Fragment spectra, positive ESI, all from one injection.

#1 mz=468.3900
[57.0704,65%] C4H9+
[59.0497,10%] C3H7O+
[69.0703,9%] C5H9+
[71.0859,86%] C5H11+
[83.0857,34%] C6H11+
[85.1014,100%] C6H13+
[87.0442,7%] C4H7O2+
[89.0598,66%]
[97.1013,12%] C7H13+
[99.1169,13%] C7H15+
[131.1067,12%] C7H15O2+
[133.0860,30%]
[141.1638,11%] C10H21+
[177.1123,8%]
[229.2165,9%] C14H29O2+
[273.2422,7%]
[447.3468,8%]
[451.3638,9%] C24H51O7+ loss of NH3
What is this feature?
[M+NH4]+ of C24H50O7; a weak lead is Hexaethylene glycol monododecyl ether, CCCCCCCCCCCCOCCOCCOCCOCCOCCOCCO or something close to it. Class: Organooxygen compounds. (p = 0.53). RT = 319 s.
Possible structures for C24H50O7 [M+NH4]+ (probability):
  Hexaethylene glycol monododecyl ether, CCCCCCCCCCCCOCCOCCOCCOCCOCCOCCO: 0.53
  not listed: 0.47

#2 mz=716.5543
[57.0704,74%] C4H9+
[69.0703,16%] C5H9+
[71.0859,74%] C5H11+
[73.0652,8%] C4H9O+
[83.0858,11%] C6H11+
[85.1014,58%] C6H13+
[87.0443,18%] C4H7O2+
[89.0599,100%] C4H9O2+
[97.1013,16%] C7H13+
[99.1169,10%] C7H15+
[103.0391,17%] C4H7O3+
[111.1170,14%] C8H15+
[117.0911,9%] C6H13O2+
[133.0861,59%] C6H13O3+
[177.1124,18%] C8H17O4+
[184.0735,15%] C9H12O4+•
[227.1280,8%] C12H19O4+
[447.3474,8%]
Which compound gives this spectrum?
[M+NH4]+ of C36H74O12; a weak lead is CCCCCCCCCCCCCCOCCOCCOCCOCCOCCOCCOCCOCCOCCOCCOCCO or something close to it. Class: Organooxygen compounds. (p = 0.54). RT = 331 s.
Possible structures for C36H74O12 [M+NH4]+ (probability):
  CCCCCCCCCCCCCCOCCOCCOCCOCCOCCOCCOCCOCCOCCOCCOCCO: 0.54
  not listed: 0.46

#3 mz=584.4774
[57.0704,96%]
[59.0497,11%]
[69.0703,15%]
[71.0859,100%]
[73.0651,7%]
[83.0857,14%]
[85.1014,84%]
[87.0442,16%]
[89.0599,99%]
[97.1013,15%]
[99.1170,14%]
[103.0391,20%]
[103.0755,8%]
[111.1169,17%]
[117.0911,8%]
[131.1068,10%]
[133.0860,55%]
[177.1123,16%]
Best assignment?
Small ions: 133.0860 C6H13O3+, 131.1068 C7H15O2+, 117.0911 C6H13O2+, 111.1169 C8H15+, 103.0755 C5H11O2+, 103.0391 C4H7O3+, 99.1170 C7H15+, 97.1013 C7H13+, 89.0599 C4H9O2+, 87.0442 C4H7O2+, 85.1014 C6H13+, 83.0857 C6H11+, 73.0651 C4H9O+, 71.0859 C5H11+, 69.0703 C5H9+, 59.0497 C3H7O+, 57.0704 C4H9+. Often a marker: 133.0860 (polyethylene glycol unit), 89.0599 (polyethylene glycol unit); isomers are possible. RT = 333 s

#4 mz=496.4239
[57.0705,88%] C4H9+
[59.0497,17%] C3H7O+
[69.0703,14%] C5H9+
[71.0859,100%] C5H11+
[83.0858,20%] C6H11+
[85.1014,87%] C6H13+
[87.0442,7%] C4H7O2+
[87.0806,7%] C5H11O+
[89.0599,59%]
[97.1013,14%] C7H13+
[99.1170,14%] C7H15+
[103.0391,10%] C4H7O3+
[103.0755,12%] C5H11O2+
[111.1170,14%] C8H15+
[131.1068,8%] C7H15O2+
[133.0861,29%]
[147.1019,7%] C7H15O3+
[177.1123,8%]
What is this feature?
C26H58NO7+; most likely C26H54O7 as [M+NH4]+. No structure assigned. Class: Organooxygen compounds. (p = 0.78). RT = 334 s.
Possible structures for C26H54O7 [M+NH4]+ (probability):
  3,6,9,12,15,18-Hexaoxadotriacontan-1-ol, CCCCCCCCCCCCCCOCCOCCOCCOCCOCCOCCO: 0.06
  CCCCCCCCCCCCCOCCOCCOCCOCCOCCOCCOC: 0.04
  not listed: 0.90

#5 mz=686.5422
[57.0705,97%] C4H9+
[59.0497,9%] C3H7O+
[69.0703,14%] C5H9+
[71.0859,100%] C5H11+
[73.0652,11%] C4H9O+
[83.0858,11%] C6H11+
[85.1014,77%] C6H13+
[87.0442,15%] C4H7O2+
[89.0599,75%] C4H9O2+
[97.1013,13%] C7H13+
[99.1169,13%] C7H15+
[111.1169,13%] C8H15+
[113.1326,10%] C8H17+
[117.0911,15%] C6H13O2+
[131.1068,10%] C7H15O2+
[133.0861,37%] C6H13O3+
[177.1124,12%] C8H17O4+
[447.3471,7%]
Annotation?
[M+NH4]+ of C35H72O11; a weak lead is CCCCCCCCCCCCCCCOCCOCCOCCOCCOCCOCCOCCOCCOCCOCCO or something close to it. Class: Organooxygen compounds. (p = 0.52). RT = 335 s.
Possible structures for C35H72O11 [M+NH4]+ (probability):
  CCCCCCCCCCCCCCCOCCOCCOCCOCCOCCOCCOCCOCCOCCOCCO: 0.40
  not listed: 0.60

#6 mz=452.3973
[57.0705,94%] C4H9+
[59.0497,18%] C3H7O+
[69.0703,17%] C5H9+
[71.0859,100%] C5H11+
[83.0858,18%] C6H11+
[85.1014,86%] C6H13+
[87.0806,6%] C5H11O+
[89.0599,52%]
[97.1014,18%] C7H13+
[99.1170,13%] C7H15+
[103.0392,7%] C4H7O3+
[103.0755,12%] C5H11O2+
[111.1170,17%] C8H15+
[113.1326,7%] C8H17+
[125.1327,8%] C9H17+
[133.0861,22%]
[177.1125,7%]
[435.3690,10%] C24H51O6+ loss of NH3
Which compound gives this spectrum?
[M+NH4]+ of C24H50O6; a weak lead is CCCCCCCCCCCCCCOCCOCCOCCOCCOCCO or something close to it. Class: Organooxygen compounds. (p = 0.51). RT = 335 s.
Possible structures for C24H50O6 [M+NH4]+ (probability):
  CCCCCCCCCCCCCCOCCOCCOCCOCCOCCO: 0.35
  not listed: 0.65

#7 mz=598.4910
[57.0704,93%] C4H9+
[59.0497,11%] C3H7O+
[69.0703,13%] C5H9+
[71.0859,100%] C5H11+
[73.0652,8%] C4H9O+
[83.0858,12%] C6H11+
[85.1014,76%] C6H13+
[87.0442,12%] C4H7O2+
[89.0599,61%]
[97.1013,11%] C7H13+
[99.1170,13%] C7H15+
[103.0391,11%] C4H7O3+
[111.1170,12%] C8H15+
[113.1326,8%] C8H17+
[117.0911,10%] C6H13O2+
[131.1068,11%] C7H15O2+
[133.0861,28%]
[177.1125,10%]
Best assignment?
[M+NH4]+ of C31H64O9; a weak lead is CCCCCCCCCCCCCCCOCCOCCOCCOCCOCCOCCOCCOCCO or something close to it. Class: Organooxygen compounds. (p = 0.62). RT = 337 s.
Possible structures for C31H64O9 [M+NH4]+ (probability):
  CCCCCCCCCCCCCCCOCCOCCOCCOCCOCCOCCOCCOCCO: 0.62
  not listed: 0.38

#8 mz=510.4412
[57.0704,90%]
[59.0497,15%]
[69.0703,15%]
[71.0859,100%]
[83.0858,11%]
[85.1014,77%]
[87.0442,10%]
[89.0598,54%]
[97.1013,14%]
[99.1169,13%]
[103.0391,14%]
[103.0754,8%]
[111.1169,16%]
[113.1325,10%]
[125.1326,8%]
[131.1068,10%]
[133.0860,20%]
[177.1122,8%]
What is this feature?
Small ions: 133.0860 C6H13O3+, 131.1068 C7H15O2+, 125.1326 C9H17+, 113.1325 C8H17+, 111.1169 C8H15+, 103.0754 C5H11O2+, 103.0391 C4H7O3+, 99.1169 C7H15+, 97.1013 C7H13+, 89.0598 C4H9O2+, 87.0442 C4H7O2+, 85.1014 C6H13+, 83.0858 C6H11+, 71.0859 C5H11+, 69.0703 C5H9+, 59.0497 C3H7O+, 57.0704 C4H9+. Often a marker: 133.0860 (polyethylene glycol unit), 89.0598 (polyethylene glycol unit); isomers are possible. RT = 340 s

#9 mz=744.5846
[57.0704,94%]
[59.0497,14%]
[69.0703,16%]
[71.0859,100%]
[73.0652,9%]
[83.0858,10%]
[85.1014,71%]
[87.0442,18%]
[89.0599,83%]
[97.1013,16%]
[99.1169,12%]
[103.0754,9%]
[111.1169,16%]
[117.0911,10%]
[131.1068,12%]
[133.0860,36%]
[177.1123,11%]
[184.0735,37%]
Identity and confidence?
Small ions: 133.0860 C6H13O3+, 131.1068 C7H15O2+, 117.0911 C6H13O2+, 111.1169 C8H15+, 103.0754 C5H11O2+, 99.1169 C7H15+, 97.1013 C7H13+, 89.0599 C4H9O2+, 87.0442 C4H7O2+, 85.1014 C6H13+, 83.0858 C6H11+, 73.0652 C4H9O+, 71.0859 C5H11+, 69.0703 C5H9+, 59.0497 C3H7O+, 57.0704 C4H9+. Often a marker: 133.0860 (polyethylene glycol unit), 89.0599 (polyethylene glycol unit); isomers are possible. RT = 341 s

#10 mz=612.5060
[57.0705,92%] C4H9+
[59.0497,16%] C3H7O+
[69.0703,13%] C5H9+
[71.0859,100%] C5H11+
[83.0858,9%] C6H11+
[85.1014,77%] C6H13+
[87.0442,20%] C4H7O2+
[87.0806,8%] C5H11O+
[89.0599,59%]
[97.1013,13%] C7H13+
[99.1169,13%] C7H15+
[103.0755,8%] C5H11O2+
[111.1170,14%] C8H15+
[113.1326,9%] C8H17+
[117.0911,11%] C6H13O2+
[131.1068,11%] C7H15O2+
[133.0861,26%]
[177.1123,8%]
Annotation?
[M+NH4]+ of C32H66O9; a weak lead is CCCCCCCCCCCCOCC(C)OCC(C)OCC(C)OCC(C)OCCOCCOCCOCCO or something close to it. Class: Organooxygen compounds. (p = 0.57). RT = 343 s.
Possible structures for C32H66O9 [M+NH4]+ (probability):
  CCCCCCCCCCCCOCC(C)OCC(C)OCC(C)OCC(C)OCCOCCOCCOCCO: 0.57
  not listed: 0.43

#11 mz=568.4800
[57.0705,89%] C4H9+
[59.0497,16%] C3H7O+
[69.0703,13%] C5H9+
[71.0859,100%] C5H11+
[83.0857,8%] C6H11+
[85.1014,75%] C6H13+
[87.0442,27%] C4H7O2+
[89.0599,57%]
[97.1013,10%] C7H13+
[99.1170,12%] C7H15+
[103.0755,7%] C5H11O2+
[111.1170,12%] C8H15+
[113.1326,8%] C8H17+
[131.1068,13%] C7H15O2+
[133.0861,21%]
[177.1123,9%]
[271.2632,6%] C17H35O2+
[447.3474,6%]
Which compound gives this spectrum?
C30H66NO8+; most likely C30H62O8 as [M+NH4]+. No structure assigned. Class: Organooxygen compounds. (p = 0.97). RT = 343 s.
Possible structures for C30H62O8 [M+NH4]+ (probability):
  CCCCCCCCCCCCCOCC(C)OCC(C)OCC(C)OCCOCCOCCOCCO: 0.20
  CCCCCCCCCCCCCOCCOCCOCCOCCOCCOCCOCCOC(C)C: 0.05
  not listed: 0.75

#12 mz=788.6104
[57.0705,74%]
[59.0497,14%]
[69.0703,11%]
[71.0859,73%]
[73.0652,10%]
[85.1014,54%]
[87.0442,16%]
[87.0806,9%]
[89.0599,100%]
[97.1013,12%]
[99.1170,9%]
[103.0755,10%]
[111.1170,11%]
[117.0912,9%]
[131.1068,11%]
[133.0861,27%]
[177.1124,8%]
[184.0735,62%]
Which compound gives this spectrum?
Small ions: 133.0861 C6H13O3+, 131.1068 C7H15O2+, 117.0912 C6H13O2+, 111.1170 C8H15+, 103.0755 C5H11O2+, 99.1170 C7H15+, 97.1013 C7H13+, 89.0599 C4H9O2+, 87.0806 C5H11O+, 87.0442 C4H7O2+, 85.1014 C6H13+, 73.0652 C4H9O+, 71.0859 C5H11+, 69.0703 C5H9+, 59.0497 C3H7O+, 57.0705 C4H9+. Often a marker: 133.0861 (polyethylene glycol unit), 89.0599 (polyethylene glycol unit); isomers are possible. RT = 343 s

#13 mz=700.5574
[57.0704,97%] C4H9+
[59.0497,48%] C3H7O+
[69.0703,7%] C5H9+
[71.0859,100%] C5H11+
[85.1014,67%] C6H13+
[87.0443,7%] C4H7O2+
[87.0807,9%] C5H11O+
[89.0599,62%] C4H9O2+
[97.1013,7%] C7H13+
[99.1170,11%] C7H15+
[103.0755,28%] C5H11O2+
[113.1326,6%] C8H17+
[117.0911,9%] C6H13O2+
[133.0861,36%] C6H13O3+
[177.1124,13%] C8H17O4+
[241.2528,8%] C16H33O+
[283.1750,6%] C12H27O7+
[285.2786,14%] C18H37O2+
What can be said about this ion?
C36H78NO11+; most likely C36H74O11 as [M+NH4]+. No structure assigned. Class: Organooxygen compounds. (p = 0.97). RT = 352 s.
Possible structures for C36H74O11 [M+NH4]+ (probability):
  CCCCCCCCCCCCOCC(C)OCC(C)OCC(C)OCC(C)OCCOCCOCCOCCOCCOCCO: 0.30
  not listed: 0.70

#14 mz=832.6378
[57.0705,29%] C4H9+
[59.0497,4%] C3H7O+
[69.0703,4%] C5H9+
[71.0860,32%] C5H11+
[73.0652,10%] C4H9O+
[83.0858,5%] C6H11+
[85.1014,23%] C6H13+
[87.0443,14%] C4H7O2+
[89.0599,100%] C4H9O2+
[97.1014,7%] C7H13+
[99.1170,4%]
[111.1170,4%] C8H15+
[117.0912,10%] C6H13O2+
[131.0705,4%] C6H11O3+
[133.0861,50%] C6H13O3+
[177.1124,15%] C8H17O4+
[447.3472,6%] C28H47O4+
Which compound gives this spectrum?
[M+NH4]+ of C42H86O14; a weak lead is CCCCCCCCCCCCCCCCOCCOCCOCCOCCOCCOCCOCCOCCOCCOCCOCCOCCOCCO or something close to it. Class: Organooxygen compounds. (p = 0.51). RT = 354 s

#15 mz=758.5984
[57.0705,93%] C4H9+
[59.0497,43%] C3H7O+
[69.0703,7%] C5H9+
[71.0860,100%] C5H11+
[83.0858,6%] C6H11+
[85.1014,65%] C6H13+
[87.0443,14%] C4H7O2+
[89.0599,69%] C4H9O2+
[97.1014,8%] C7H13+
[99.1170,11%] C7H15+
[103.0756,9%] C5H11O2+
[117.0912,17%] C6H13O2+
[133.0861,43%] C6H13O3+
[177.1125,12%] C8H17O4+
[184.0736,28%] C9H12O4+•
[241.2529,10%] C16H33O+
[299.2941,8%] C19H39O2+
[447.3483,9%]
What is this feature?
[M+NH4]+ of C39H80O12; a weak lead is CCCCCCCCCCCCCCCCCOCCOCCOCCOCCOCCOCCOCCOCCOCCOCCOCCO or something close to it. Class: Organooxygen compounds. (p = 0.52). RT = 360 s.
Possible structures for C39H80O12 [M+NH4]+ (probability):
  CCCCCCCCCCCCOCC(C)OCC(C)OCC(C)OCC(C)OCC(C)OCCOCCOCCOCCOCCOCCO: 0.09
  CCCCCCCCCCCCCOCC(C)OCC(C)OCC(C)OCC(C)OCCOCCOCCOCCOCCOCCOCCO (in silico): 0.07
  CCCCCCCCCCCCCCCCCOCCOCCOCCOCCOCCOCCOCCOCCOCCOCCOCCO: 0.04
  not listed: 0.80

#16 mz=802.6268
[57.0705,87%] C4H9+
[59.0497,32%] C3H7O+
[69.0703,19%] C5H9+
[71.0859,91%] C5H11+
[81.0702,14%] C6H9+
[83.0858,20%] C6H11+
[85.1014,58%] C6H13+
[87.0442,16%] C4H7O2+
[89.0599,100%] C4H9O2+
[95.0857,17%] C7H11+
[97.1014,18%] C7H13+
[117.0913,12%] C6H13O2+
[133.0861,45%] C6H13O3+
[177.1125,15%] C8H17O4+
[184.0738,14%] C9H12O4+•
[339.2901,40%] C21H39O3+
[340.2932,38%]
[447.3478,12%]
Identity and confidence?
Tentative composition C41H88NO13+. (p = 0.67). RT = 361 s.
Possible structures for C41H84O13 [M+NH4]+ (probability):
  CCCCCCCCCCCCCOCCOCCOCCOCCOCCOCCOCCOCCOCCOCCOCCOCCOCCCC: 0.15
  CCCCCCCCCCCCCCCCCOCCOCCOCCOCCOCCOCCOCCOCCOCCOCCOCCOCCO: 0.08
  not listed: 0.77

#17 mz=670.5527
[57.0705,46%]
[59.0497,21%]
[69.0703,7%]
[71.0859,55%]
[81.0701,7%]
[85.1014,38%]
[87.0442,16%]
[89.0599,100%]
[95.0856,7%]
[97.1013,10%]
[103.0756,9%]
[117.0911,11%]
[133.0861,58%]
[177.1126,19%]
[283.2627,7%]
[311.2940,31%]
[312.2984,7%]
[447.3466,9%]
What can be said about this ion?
Tentative composition C39H74NO7+. What was isolated is the M+2 isotope of that ion. (p = 0.57). RT = 364 s

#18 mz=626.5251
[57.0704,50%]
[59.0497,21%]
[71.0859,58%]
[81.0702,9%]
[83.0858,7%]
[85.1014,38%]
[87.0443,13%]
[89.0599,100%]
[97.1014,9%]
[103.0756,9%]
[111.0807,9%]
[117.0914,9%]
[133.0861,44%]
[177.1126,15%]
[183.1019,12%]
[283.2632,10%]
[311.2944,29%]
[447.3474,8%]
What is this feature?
Small ions: 133.0861 C6H13O3+, 117.0914 C6H13O2+, 111.0807 C7H11O+, 103.0756 C5H11O2+, 97.1014 C7H13+, 89.0599 C4H9O2+, 87.0443 C4H7O2+, 85.1014 C6H13+, 83.0858 C6H11+, 81.0702 C6H9+, 71.0859 C5H11+, 59.0497 C3H7O+, 57.0704 C4H9+. Often a marker: 133.0861 (polyethylene glycol unit), 89.0599 (polyethylene glycol unit); isomers are possible. RT = 364 s

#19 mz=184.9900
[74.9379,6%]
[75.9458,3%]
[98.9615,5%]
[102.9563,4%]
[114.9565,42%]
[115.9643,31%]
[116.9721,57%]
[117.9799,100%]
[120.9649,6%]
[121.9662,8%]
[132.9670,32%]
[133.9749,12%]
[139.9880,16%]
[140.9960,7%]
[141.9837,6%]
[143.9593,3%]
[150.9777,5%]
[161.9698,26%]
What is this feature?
Reads as inorganic or metal-containing ion. (p = 0.80). RT = 366 s

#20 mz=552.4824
[57.0705,87%] C4H9+
[59.0497,72%] C3H7O+
[69.0703,16%] C5H9+
[71.0859,100%] C5H11+
[83.0859,11%] C6H11+
[85.1014,70%] C6H13+
[87.0806,17%] C5H11O+
[89.0599,47%]
[97.1013,15%] C7H13+
[99.1170,10%] C7H15+
[103.0755,37%] C5H11O2+
[117.0911,13%] C6H13O2+
[133.0859,16%]
[151.0756,9%] C9H11O2+
[264.2679,8%] C18H34N+
[278.2841,46%] C19H36N+
[285.2787,18%] C18H37O2+
[447.3466,11%]
Best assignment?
Tentative composition C30H66NO7+. Class: Organooxygen compounds. (p = 0.81). RT = 367 s

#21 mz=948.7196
[57.0705,22%] C4H9+
[69.0703,4%] C5H9+
[71.0859,23%] C5H11+
[73.0651,12%] C4H9O+
[83.0857,5%] C6H11+
[85.1014,18%] C6H13+
[87.0442,17%] C4H7O2+
[89.0599,100%] C4H9O2+
[97.1013,7%] C7H13+
[111.1170,4%] C8H15+
[117.0911,12%] C6H13O2+
[131.0704,5%] C6H11O3+
[133.0861,51%] C6H13O3+
[177.1123,14%] C8H17O4+
[447.3477,4%] C28H47O4+
Which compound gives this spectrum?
C48H102NO16+; most likely C48H98O16 as [M+NH4]+. No structure assigned. (p = 0.87). RT = 370 s.
Possible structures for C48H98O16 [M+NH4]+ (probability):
  CCCCCCCCCCCCCCCCCCOCCOCCOCCOCCOCCOCCOCCOCCOCCOCCOCCOCCOCCOCCOCCO: 0.48
  not listed: 0.52

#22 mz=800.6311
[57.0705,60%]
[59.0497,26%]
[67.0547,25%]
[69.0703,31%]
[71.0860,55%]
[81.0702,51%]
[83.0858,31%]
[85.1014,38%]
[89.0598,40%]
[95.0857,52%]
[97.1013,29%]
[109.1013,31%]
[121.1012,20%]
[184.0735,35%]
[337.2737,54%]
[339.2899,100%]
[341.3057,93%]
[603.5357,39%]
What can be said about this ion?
Small ions: 109.1013 C8H13+, 97.1013 C7H13+, 95.0857 C7H11+, 89.0598 C4H9O2+, 85.1014 C6H13+, 83.0858 C6H11+, 81.0702 C6H9+, 71.0860 C5H11+, 69.0703 C5H9+, 67.0547 C5H7+, 59.0497 C3H7O+, 57.0705 C4H9+. Often a marker: 89.0598 (polyethylene glycol unit); isomers are possible. RT = 374 s

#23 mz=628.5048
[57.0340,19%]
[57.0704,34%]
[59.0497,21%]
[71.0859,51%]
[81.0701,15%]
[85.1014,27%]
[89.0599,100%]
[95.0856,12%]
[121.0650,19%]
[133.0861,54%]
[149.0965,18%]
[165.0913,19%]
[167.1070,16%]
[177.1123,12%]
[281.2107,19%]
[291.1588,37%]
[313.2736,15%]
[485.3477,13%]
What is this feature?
Small ions: 149.0965 C10H13O+, 133.0861 C6H13O3+, 121.0650 C8H9O+, 95.0856 C7H11+, 89.0599 C4H9O2+, 85.1014 C6H13+, 81.0701 C6H9+, 71.0859 C5H11+, 59.0497 C3H7O+, 57.0704 C4H9+, 57.0340 C3H5O+. Often a marker: 133.0861 (polyethylene glycol unit), 89.0599 (polyethylene glycol unit); isomers are possible. RT = 374 s

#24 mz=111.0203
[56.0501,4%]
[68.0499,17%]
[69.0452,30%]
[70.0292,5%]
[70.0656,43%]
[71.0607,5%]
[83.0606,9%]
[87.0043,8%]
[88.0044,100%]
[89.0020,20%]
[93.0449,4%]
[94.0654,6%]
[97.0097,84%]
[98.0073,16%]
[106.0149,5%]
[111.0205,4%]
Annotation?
No confident match or formula. RT = 375 s

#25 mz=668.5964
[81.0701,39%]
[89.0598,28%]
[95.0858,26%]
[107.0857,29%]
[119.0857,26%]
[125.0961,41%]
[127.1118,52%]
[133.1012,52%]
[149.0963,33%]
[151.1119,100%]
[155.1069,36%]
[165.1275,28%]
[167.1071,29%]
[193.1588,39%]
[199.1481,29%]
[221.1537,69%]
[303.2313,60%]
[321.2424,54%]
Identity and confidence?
Ranked ion formulas (unconfirmed): C44H78NO3+ 0.79. Assuming C44H78NO3+: peaks explained: 321.2424 C20H33O3+, 303.2313 C20H31O2+, 221.1537 C14H21O2+, 199.1481 C15H19+, 193.1588 C13H21O+, 167.1071 C10H15O2+, 165.1275 C11H17O+, 155.1069 C9H15O2+, 151.1119 C10H15O+, 149.0963 C10H13O+, 133.1012 C10H13+, 127.1118 C8H15O+, 119.0857 C9H11+, 107.0857 C8H11+, 95.0858 C7H11+, 81.0701 C6H9+. RT = 375 s

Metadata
Organism or sample type: Homo sapiens
Mass spectrometer: Q Exactive
Study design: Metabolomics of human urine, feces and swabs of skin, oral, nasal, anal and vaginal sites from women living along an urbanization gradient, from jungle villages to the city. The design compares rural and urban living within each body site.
Run details: method: C18 positive ESI, Q Exactive; clinical group: healthy; extract: ethanol-water (9:1); material: nasal cavity
Dataset: Amerindians UrbanizationGradient
Tags: feces, urine, skin, urban
